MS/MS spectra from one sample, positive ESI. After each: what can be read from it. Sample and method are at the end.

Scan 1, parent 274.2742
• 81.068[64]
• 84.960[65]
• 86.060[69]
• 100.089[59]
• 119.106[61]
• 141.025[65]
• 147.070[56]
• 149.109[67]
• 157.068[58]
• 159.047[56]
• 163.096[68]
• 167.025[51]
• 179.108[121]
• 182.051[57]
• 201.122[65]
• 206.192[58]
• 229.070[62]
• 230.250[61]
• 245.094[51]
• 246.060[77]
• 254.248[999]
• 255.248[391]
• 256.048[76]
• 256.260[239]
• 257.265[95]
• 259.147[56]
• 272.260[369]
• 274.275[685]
Ion formula probably C16H36NO2+. tR 5.3 min.

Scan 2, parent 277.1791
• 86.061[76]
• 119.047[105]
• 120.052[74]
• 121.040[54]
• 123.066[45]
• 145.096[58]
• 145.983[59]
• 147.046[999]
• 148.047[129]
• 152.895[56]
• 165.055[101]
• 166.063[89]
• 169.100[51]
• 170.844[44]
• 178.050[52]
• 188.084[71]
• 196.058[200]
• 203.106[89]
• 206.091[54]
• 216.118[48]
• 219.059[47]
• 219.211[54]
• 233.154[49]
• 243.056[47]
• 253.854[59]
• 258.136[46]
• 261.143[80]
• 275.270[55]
Ion formula probably C17H25O3+. This scan alone may not settle the call. Much of the strong signal is not assigned to this ion. tR 6.1 min.

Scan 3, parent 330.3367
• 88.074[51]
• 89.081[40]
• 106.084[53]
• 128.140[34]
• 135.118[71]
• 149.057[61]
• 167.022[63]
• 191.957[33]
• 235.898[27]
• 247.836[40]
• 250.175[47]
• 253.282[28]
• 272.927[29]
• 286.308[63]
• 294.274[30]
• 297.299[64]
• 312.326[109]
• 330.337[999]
Ion formula C20H44NO2+; adduct and structure open. tR 6.4 min.

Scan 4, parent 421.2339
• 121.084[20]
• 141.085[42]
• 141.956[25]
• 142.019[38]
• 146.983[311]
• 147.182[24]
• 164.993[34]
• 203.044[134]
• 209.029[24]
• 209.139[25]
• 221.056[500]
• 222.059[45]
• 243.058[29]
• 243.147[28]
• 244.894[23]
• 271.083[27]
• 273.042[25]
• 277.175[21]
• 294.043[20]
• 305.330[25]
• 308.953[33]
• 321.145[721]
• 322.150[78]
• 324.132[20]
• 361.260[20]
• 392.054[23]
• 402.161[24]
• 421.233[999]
Ion formula C18H39NaO7P+; adduct and structure open. This scan alone may not settle the call. tR 6.7 min.

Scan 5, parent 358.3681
• 88.075[16] "C4H10NO+"
• 90.083[8]
• 102.094[19]
• 106.085[40] "C4H12NO2+"
• 131.087[6]
• 133.975[7]
• 187.952[7]
• 199.133[5]
• 224.933[5]
• 234.097[5]
• 247.932[6]
• 282.843[8]
• 284.862[5]
• 296.331[6]
• 311.187[5]
• 313.198[14]
• 314.345[22]
• 325.324[5]
• 337.866[5]
• 339.237[5]
• 340.356[182] "C22H46NO+"
• 341.358[22]
• 355.953[5]
• 356.238[5]
• 358.367[999] "C22H48NO2+ precursor"
Ion formula C22H48NO2+; adduct and structure open. This scan alone may not settle the call. tR 7.0 min.

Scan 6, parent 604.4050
• 87.046[191]
• 89.060[79] "C4H9O2+"
• 103.040[999] "C4H7O3+"
• 121.065[328] "C8H9O+"
• 131.070[284] "C6H11O3+"
• 133.086[302] "C6H13O3+"
• 147.072[84]
• 165.091[229] "C10H13O2+"
• 175.099[99]
• 175.109[127]
• 177.125[80]
• 179.104[208]
• 179.127[82] "C8H19O4+"
• 191.103[123]
• 207.122[200] "C9H19O5+"
• 209.114[126]
• 219.121[145]
• 235.120[84]
• 247.205[853] "C17H27O+"
• 248.209[339]
• 273.227[86]
• 289.250[86]
• 291.232[895] "C19H31O2+"
• 292.238[133]
• 329.194[75] "C17H29O6+"
• 335.259[157] "C21H35O3+"
• 461.235[158] "C22H37O10+"
• 604.402[219] "C31H58NO10+ precursor"
Tentatively CCCCCCCCCc1ccc(OCCOCCOCCOCCOCCOCCOCCOCC(=O)O)cc1 (C31H54O10, [M+NH4]+). tR 7.0 min.
Possible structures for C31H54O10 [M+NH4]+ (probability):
CCCCCCCCCc1ccc(OCCOCCOCCOCCOCCOCCOCCOCC(=O)O)cc1: 0.56
CCC(C)CCC(CC)c1ccc(OCCOCCOCCOCCOCCOCCOCCOCC(=O)O)cc1: 0.06
other: 0.38

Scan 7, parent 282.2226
• 106.063[23]
• 117.072[17]
• 133.977[13]
• 134.096[970] "C9H12N+"
• 134.139[17]
• 135.099[99]
• 170.097[41] "C12H12N+"
• 172.863[13]
• 190.876[23]
• 192.874[26]
• 196.106[16]
• 200.870[16]
• 208.886[25]
• 210.129[149]
• 210.886[27]
• 211.133[200]
• 212.139[38]
• 213.891[12]
• 224.142[23]
• 224.876[12]
• 224.895[13]
• 226.898[32]
• 228.894[27]
• 233.900[11]
• 243.128[15]
• 246.902[15]
• 248.903[15]
• 282.222[999] "C20H28N+ precursor"
[M+H]+ of C20H27N; probably DBDPA, CC(C)(C)c1ccc(Nc2ccc(C(C)(C)C)cc2)cc1 or a near isomer. This scan alone may not settle the call. tR 8.2 min.
Possible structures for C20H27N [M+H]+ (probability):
DBDPA, CC(C)(C)c1ccc(Nc2ccc(C(C)(C)C)cc2)cc1: 0.43
N-phenyl-4-(2,4,4-trimethylpentan-2-yl)aniline, CC(C)(C)CC(C)(C)c1ccc(Nc2ccccc2)cc1: 0.05
other: 0.52

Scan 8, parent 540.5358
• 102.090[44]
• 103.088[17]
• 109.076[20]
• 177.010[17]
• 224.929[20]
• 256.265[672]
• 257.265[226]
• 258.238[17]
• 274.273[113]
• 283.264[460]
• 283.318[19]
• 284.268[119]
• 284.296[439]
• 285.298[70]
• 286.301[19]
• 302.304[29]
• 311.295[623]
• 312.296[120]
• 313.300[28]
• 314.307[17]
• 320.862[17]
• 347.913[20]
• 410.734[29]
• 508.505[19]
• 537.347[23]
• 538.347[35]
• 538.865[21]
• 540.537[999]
Ion formula C34H70NO3+; adduct and structure open. This scan alone may not settle the call. tR 9.0 min.

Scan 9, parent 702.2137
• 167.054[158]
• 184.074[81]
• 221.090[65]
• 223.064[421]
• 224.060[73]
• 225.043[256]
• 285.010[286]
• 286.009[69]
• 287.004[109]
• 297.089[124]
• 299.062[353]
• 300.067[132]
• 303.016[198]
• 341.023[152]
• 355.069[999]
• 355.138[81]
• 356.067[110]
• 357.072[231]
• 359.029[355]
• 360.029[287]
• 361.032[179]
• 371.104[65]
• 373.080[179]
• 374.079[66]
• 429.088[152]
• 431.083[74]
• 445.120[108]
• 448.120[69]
Reads as siloxane background ion. tR 9.3 min.

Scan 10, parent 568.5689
• 95.087[44]
• 134.022[36]
• 177.002[40]
• 181.003[40]
• 240.265[36]
• 266.293[38]
• 282.272[59]
• 283.183[45]
• 283.264[466] "C18H35O2+"
• 283.330[44]
• 284.264[128]
• 284.295[535] "C18H38NO+"
• 285.301[143]
• 298.107[48]
• 310.309[112] "C20H40NO+"
• 311.296[583]
• 312.290[85] "C19H38NO2+"
• 312.326[529] "C20H42NO+"
• 313.301[37]
• 313.328[170]
• 330.337[42] "C20H44NO2+"
• 331.340[38]
• 343.875[44]
• 357.142[36]
• 464.346[39]
• 485.335[39]
• 566.618[94]
• 568.567[999] "C36H74NO3+ precursor"
Ion formula C36H74NO3+; adduct and structure open. Class: Fatty Acyls. This scan alone may not settle the call. tR 9.4 min.

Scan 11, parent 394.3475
• 134.097[120] "C9H12N+"
• 135.099[8]
• 251.170[8]
• 322.253[120] "C23H32N+ (*C(C)(C)c1ccc(Nc2ccc(C(C)(C)CC(C)(C)C)cc2)cc1)"
• 323.259[57]
• 324.262[7]
• 355.254[6]
• 394.348[999] "C28H44N+ precursor"
Likely DODPA, CC(C)(C)CC(C)(C)c1ccc(Nc2ccc(C(C)(C)CC(C)(C)C)cc2)cc1 (C28H43N, [M+H]+). Class: Benzene and substituted derivatives. tR 9.7 min.
Possible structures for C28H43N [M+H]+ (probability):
DODPA, CC(C)(C)CC(C)(C)c1ccc(Nc2ccc(C(C)(C)CC(C)(C)C)cc2)cc1: 0.70
CCCCCC(C)(C)c1ccc(Nc2ccc(C(C)(C)CCCCC)cc2)cc1: 0.12
CCC(C)(C)C(C)(C)c1ccc(Nc2ccc(C(C)(C)C(C)(C)CC)cc2)cc1: 0.04
other: 0.14

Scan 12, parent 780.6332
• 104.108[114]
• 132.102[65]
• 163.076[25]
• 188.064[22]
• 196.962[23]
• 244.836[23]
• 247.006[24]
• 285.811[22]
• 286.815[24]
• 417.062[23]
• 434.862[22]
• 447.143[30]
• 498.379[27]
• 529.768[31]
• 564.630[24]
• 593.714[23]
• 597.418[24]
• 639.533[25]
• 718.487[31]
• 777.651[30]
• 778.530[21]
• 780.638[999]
Ion formula probably C46H86NO8+. This scan alone may not settle the call. tR 9.9 min.

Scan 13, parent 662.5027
• 117.092[19]
• 133.086[11]
• 136.062[999] "C5H6N5+"
• 137.044[19]
• 137.067[41]
• 147.079[21]
• 173.119[12]
• 175.135[20]
• 212.236[11]
• 233.169[12]
• 233.193[31]
• 277.219[25]
• 278.217[10]
• 321.235[14]
• 328.189[11]
• 448.312[11]
• 504.265[10]
• 535.309[11]
• 662.501[215] "C40H64N5O3+ precursor"
Tentatively adenosylhopane, CC(CCC1OC(n2cnc3c(N)ncnc32)C(O)C1O)C1CCC2(C)C1CCC1(C)C2CCC2C3(C)CCCC(C)(C)C3CCC21C (C40H63N5O3, [M+H]+). tR 10.3 min.
Possible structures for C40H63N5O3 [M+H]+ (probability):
adenosylhopane, CC(CCC1OC(n2cnc3c(N)ncnc32)C(O)C1O)C1CCC2(C)C1CCC1(C)C2CCC2C3(C)CCCC(C)(C)C3CCC21C: 0.51
other: 0.49

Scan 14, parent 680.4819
• 327.089[26]
• 363.170[17]
• 383.146[31]
• 384.143[20]
• 439.204[282] "C26H32O4P+"
• 440.205[60]
• 441.215[24]
• 495.267[999] "C30H40O4P+"
• 496.268[313]
• 497.271[75]
• 498.275[11]
• 551.329[808] "C34H48O4P+"
• 552.334[320]
• 553.336[86]
• 554.337[21]
• 607.392[718] "C38H56O4P+"
• 608.396[297]
• 609.394[67]
• 663.457[452]
• 664.456[141]
• 665.476[17]
Likely Tris(2,4-di-tert-butylphenyl)phosphate, CC(C)(C)c1ccc(OP(=O)(Oc2ccc(C(C)(C)C)cc2C(C)(C)C)Oc2ccc(C(C)(C)C)cc2C(C)(C)C)c(C(C)(C)C)c1 (C42H63O4P, [M+NH4]+). Class: Organic phosphoric acids and derivatives. tR 10.8 min.
Possible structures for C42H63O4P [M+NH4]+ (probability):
Tris(2,4-di-tert-butylphenyl)phosphate, CC(C)(C)c1ccc(OP(=O)(Oc2ccc(C(C)(C)C)cc2C(C)(C)C)Oc2ccc(C(C)(C)C)cc2C(C)(C)C)c(C(C)(C)C)c1: 0.84
other: 0.16

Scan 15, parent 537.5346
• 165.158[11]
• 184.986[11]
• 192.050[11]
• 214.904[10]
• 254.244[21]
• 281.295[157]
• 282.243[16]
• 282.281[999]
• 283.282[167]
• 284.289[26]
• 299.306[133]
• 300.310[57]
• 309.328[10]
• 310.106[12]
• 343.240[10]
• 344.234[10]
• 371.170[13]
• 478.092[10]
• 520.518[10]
Ion formula C34H69N2O2+; adduct and structure open. This scan alone may not settle the call. tR 11.1 min.

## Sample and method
Acquired on: impact
Study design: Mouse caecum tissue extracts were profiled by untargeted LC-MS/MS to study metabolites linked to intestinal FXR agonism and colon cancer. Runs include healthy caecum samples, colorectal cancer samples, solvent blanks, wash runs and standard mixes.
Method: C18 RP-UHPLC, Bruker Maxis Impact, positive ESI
Run type: blank
Data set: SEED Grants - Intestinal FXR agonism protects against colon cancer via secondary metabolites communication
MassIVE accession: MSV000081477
